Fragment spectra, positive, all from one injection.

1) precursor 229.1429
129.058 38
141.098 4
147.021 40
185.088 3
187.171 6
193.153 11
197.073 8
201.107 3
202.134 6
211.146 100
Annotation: Ion formula probably C12H21O4+. A better scan would help confirm this. Much of the strong signal is not assigned to this ion. Retention time: 10.1 min.

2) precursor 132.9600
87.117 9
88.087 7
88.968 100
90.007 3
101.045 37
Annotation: Likely inorganic or metal-containing ion. A better scan would help confirm this. Confidence 0.78. Retention time: 10.1 min.

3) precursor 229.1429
111.097 7
129.084 34
141.079 4
147.094 36
187.240 5
193.150 10
197.052 7
201.118 3
202.121 6
211.134 100 C12H19O3+
Annotation: Ion formula probably C12H21O4+. A better scan would help confirm this. Confidence 0.72. Retention time: 10.2 min.

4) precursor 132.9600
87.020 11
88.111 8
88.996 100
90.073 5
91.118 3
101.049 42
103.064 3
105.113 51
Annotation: Likely inorganic or metal-containing ion. A better scan would help confirm this. Confidence 0.78. Retention time: 10.2 min.

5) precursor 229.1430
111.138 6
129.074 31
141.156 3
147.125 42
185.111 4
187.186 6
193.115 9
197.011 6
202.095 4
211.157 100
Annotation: Ion formula probably C12H21O4+. A better scan would help confirm this. Much of the strong signal is not assigned to this ion. Retention time: 10.2 min.

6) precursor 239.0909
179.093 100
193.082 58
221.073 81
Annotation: Ion formula probably C12H15O5+. A better scan would help confirm this. Much of the strong signal is not assigned to this ion. Retention time: 10.2 min.

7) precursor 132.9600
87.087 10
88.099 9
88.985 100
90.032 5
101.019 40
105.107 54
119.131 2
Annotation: Likely inorganic or metal-containing ion. A better scan would help confirm this. Confidence 0.78. Retention time: 10.2 min.

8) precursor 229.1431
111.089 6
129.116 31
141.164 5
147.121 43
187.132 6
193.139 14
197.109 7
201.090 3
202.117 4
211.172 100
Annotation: Ion formula C12H21O4+; adduct and structure open. A better scan would help confirm this. Much of the strong signal is not assigned to this ion. Retention time: 10.2 min.

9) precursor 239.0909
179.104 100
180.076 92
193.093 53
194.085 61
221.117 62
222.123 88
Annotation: Ion formula probably C12H15O5+. A better scan would help confirm this. Much of the strong signal is not assigned to this ion. Retention time: 10.2 min.

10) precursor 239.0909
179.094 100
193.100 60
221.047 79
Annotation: Ion formula probably C12H15O5+. A better scan would help confirm this. Much of the strong signal is not assigned to this ion. Retention time: 10.2 min.

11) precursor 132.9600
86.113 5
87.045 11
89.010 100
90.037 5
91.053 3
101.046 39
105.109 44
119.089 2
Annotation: Likely inorganic or metal-containing ion. A better scan would help confirm this. Confidence 0.78. Retention time: 10.2 min.

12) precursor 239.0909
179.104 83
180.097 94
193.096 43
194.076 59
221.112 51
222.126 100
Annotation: Ion formula probably C12H15O5+. A better scan would help confirm this. Much of the strong signal is not assigned to this ion. Retention time: 10.2 min.

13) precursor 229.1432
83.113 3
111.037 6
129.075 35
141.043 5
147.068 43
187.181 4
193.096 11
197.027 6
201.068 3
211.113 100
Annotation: Ion formula C12H21O4+; adduct and structure open. A better scan would help confirm this. Much of the strong signal is not assigned to this ion. Retention time: 10.2 min.

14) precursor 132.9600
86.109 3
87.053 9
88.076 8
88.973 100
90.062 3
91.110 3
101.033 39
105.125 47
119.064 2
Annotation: Likely inorganic or metal-containing ion. A better scan would help confirm this. Confidence 0.78. Retention time: 10.2 min.

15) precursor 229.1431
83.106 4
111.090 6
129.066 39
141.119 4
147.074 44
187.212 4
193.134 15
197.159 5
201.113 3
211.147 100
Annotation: Ion formula probably C12H21O4+. A better scan would help confirm this. Much of the strong signal is not assigned to this ion. Retention time: 10.2 min.

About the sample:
Instrument: LTQ Orbitrap Velos (Thermo Scientific)
Sample metadata: run type: pooled QC
Title: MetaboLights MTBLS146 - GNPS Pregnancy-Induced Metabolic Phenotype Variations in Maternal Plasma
